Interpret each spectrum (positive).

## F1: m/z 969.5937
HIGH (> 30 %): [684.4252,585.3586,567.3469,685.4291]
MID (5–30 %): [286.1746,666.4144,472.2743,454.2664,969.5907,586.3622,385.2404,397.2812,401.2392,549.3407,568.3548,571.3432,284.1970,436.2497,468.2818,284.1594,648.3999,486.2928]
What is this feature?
Best ion formula, uncertain: C45H81N10O13+. Confidence 0.55. Retention time: 4.2 min.

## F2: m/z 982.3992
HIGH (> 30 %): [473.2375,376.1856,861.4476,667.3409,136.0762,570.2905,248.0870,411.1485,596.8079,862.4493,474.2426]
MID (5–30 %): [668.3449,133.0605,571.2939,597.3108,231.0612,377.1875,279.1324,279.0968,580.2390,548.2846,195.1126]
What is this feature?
No annotation. Retention time: 4.2 min.

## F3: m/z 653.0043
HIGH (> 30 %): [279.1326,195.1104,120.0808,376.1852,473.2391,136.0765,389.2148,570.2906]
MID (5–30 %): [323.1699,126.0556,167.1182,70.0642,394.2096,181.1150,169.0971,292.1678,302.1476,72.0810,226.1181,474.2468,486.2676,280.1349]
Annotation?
Small ions: 72.0810 C4H10N+, 70.0642 C4H8N+. Possible markers: 70.0642 (proline immonium). Retention time: 4.2 min.

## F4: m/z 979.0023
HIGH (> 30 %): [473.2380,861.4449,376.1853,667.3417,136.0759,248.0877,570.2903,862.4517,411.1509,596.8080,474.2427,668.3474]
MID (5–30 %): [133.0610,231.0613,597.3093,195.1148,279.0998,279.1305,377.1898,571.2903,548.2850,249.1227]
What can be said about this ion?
Unassigned. Retention time: 4.2 min.

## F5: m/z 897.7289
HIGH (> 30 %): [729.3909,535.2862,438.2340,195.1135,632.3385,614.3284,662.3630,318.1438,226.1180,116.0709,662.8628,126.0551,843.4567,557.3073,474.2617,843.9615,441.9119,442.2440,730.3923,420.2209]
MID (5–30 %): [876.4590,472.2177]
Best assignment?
Small ions: 116.0709 C5H10NO2+. Retention time: 4.3 min.

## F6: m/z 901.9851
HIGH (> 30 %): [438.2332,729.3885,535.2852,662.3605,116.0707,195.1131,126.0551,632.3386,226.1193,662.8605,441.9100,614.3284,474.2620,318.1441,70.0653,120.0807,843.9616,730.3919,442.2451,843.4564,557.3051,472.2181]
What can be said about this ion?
Small ions: 116.0707 C5H10NO2+, 70.0653 C4H8N+. Possible markers: 70.0653 (proline immonium). Retention time: 4.3 min.

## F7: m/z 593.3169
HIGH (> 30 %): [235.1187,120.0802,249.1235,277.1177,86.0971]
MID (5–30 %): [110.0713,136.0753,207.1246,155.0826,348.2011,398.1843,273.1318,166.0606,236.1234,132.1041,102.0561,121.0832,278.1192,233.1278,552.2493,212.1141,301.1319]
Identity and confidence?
Small ions: 102.0561 C4H8NO2+, 86.0971 C5H12N+. Possible markers: 86.0971 (leucine or isoleucine immonium). Retention time: 4.3 min.

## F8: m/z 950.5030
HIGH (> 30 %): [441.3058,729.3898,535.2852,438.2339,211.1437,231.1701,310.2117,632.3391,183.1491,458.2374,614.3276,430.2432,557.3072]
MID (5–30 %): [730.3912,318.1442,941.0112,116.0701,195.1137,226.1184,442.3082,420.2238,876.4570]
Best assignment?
Small ions: 116.0701 C5H10NO2+. Retention time: 4.3 min.

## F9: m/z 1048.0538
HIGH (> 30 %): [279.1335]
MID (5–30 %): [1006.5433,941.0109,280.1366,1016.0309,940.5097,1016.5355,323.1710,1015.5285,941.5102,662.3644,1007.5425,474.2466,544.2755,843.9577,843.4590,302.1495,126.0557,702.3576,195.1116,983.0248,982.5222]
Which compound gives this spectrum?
Precursor loses CH4O to 1016.0309. Retention time: 4.3 min.

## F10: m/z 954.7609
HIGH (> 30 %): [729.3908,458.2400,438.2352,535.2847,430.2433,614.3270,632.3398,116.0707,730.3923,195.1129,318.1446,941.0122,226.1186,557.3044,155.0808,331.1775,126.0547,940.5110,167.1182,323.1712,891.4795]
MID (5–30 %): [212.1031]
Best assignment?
Small ions: 116.0707 C5H10NO2+. Retention time: 4.3 min.

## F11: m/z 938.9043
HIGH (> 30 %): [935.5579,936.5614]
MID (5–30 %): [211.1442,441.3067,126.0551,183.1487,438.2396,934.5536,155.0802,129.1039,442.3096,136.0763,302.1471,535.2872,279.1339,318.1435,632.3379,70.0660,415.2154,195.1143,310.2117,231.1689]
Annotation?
Small ions: 129.1039 C6H13N2O+, 70.0660 C4H8N+. Retention time: 4.3 min.

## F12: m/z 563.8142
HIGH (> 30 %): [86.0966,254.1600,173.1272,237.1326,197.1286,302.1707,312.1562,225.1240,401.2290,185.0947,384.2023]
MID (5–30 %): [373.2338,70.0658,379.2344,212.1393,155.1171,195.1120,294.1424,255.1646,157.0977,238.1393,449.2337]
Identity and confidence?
Small ions: 86.0966 C5H12N+, 70.0658 C4H8N+. Possible markers: 86.0966 (leucine or isoleucine immonium), 70.0658 (proline immonium). Retention time: 4.4 min.

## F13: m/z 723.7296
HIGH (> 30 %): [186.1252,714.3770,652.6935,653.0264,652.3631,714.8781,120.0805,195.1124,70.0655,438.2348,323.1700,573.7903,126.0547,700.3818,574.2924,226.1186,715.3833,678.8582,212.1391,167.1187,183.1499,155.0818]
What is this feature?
Small ions: 70.0655 C4H8N+. Possible markers: 70.0655 (proline immonium). Retention time: 4.4 min.

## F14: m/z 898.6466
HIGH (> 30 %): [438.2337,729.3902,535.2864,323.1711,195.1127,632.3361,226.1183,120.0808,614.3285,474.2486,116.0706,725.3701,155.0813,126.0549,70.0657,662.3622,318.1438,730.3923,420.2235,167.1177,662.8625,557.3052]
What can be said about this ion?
Small ions: 116.0706 C5H10NO2+, 70.0657 C4H8N+. Possible markers: 70.0657 (proline immonium). Retention time: 4.5 min.

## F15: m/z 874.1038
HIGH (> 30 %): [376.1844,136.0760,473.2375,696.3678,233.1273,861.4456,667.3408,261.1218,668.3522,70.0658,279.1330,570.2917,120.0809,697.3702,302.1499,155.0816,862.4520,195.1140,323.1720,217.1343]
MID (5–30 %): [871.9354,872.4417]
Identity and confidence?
Small ions: 70.0658 C4H8N+. Possible markers: 70.0658 (proline immonium). Retention time: 4.5 min.

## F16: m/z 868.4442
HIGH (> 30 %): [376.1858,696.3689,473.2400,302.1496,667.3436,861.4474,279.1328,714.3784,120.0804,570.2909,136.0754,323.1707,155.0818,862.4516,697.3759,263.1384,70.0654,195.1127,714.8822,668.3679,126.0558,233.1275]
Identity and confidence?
Small ions: 70.0654 C4H8N+. Possible markers: 70.0654 (proline immonium). Retention time: 4.5 min.

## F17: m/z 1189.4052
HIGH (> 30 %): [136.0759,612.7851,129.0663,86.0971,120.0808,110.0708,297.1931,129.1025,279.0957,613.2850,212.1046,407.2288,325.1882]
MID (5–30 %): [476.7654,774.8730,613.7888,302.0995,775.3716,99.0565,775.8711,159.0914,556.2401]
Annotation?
Small ions: 99.0565 C4H7N2O+, 86.0971 C5H12N+. Possible markers: 86.0971 (leucine or isoleucine immonium). Retention time: 4.7 min.

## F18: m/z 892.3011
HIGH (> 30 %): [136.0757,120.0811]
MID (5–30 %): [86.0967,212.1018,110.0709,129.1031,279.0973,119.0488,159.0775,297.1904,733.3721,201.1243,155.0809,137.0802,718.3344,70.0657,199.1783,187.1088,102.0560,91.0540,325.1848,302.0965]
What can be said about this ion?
Small ions: 120.0811 C8H10N+, 102.0560 C4H8NO2+, 86.0967 C5H12N+, 70.0657 C4H8N+. Possible markers: 120.0811 (phenylalanine immonium), 86.0967 (leucine or isoleucine immonium). Retention time: 4.7 min.

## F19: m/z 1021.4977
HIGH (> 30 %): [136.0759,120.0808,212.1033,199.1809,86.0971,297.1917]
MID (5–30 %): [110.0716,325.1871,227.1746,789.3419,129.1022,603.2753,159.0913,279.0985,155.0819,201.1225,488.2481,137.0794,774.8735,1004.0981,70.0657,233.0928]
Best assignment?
Small ions: 86.0971 C5H12N+, 70.0657 C4H8N+. Possible markers: 86.0971 (leucine or isoleucine immonium). Retention time: 4.7 min.

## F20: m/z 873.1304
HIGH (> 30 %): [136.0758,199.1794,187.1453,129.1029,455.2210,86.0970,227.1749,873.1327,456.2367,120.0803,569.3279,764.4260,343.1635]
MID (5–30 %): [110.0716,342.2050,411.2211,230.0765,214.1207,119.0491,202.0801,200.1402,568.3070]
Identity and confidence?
Small ions: 86.0970 C5H12N+. Possible markers: 86.0970 (leucine or isoleucine immonium). Retention time: 4.7 min.

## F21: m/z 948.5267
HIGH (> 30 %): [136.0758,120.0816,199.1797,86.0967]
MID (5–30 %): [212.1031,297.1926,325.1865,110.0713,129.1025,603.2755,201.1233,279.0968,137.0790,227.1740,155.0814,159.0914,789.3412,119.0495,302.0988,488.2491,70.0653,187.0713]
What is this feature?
Small ions: 120.0816 C8H10N+, 86.0967 C5H12N+, 70.0653 C4H8N+. Possible markers: 120.0816 (phenylalanine immonium), 86.0967 (leucine or isoleucine immonium). Retention time: 4.7 min.

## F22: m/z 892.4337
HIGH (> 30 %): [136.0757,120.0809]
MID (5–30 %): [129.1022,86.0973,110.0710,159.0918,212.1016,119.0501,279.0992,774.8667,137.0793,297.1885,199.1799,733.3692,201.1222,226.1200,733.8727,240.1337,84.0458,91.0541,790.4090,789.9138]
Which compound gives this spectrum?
Small ions: 86.0973 C5H12N+, 84.0458 C4H6NO+. Possible markers: 86.0973 (leucine or isoleucine immonium). Retention time: 4.8 min.

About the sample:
Species: Homo sapiens
Mass spectrometer: maXis
Preparation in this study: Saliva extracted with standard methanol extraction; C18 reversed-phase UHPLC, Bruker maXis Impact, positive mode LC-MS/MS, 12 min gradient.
Material: saliva
Time: time point 7
Extract: methanol
Project: SEED - Saliva Metabolomics
Keywords: SEED, Saliva
MassIVE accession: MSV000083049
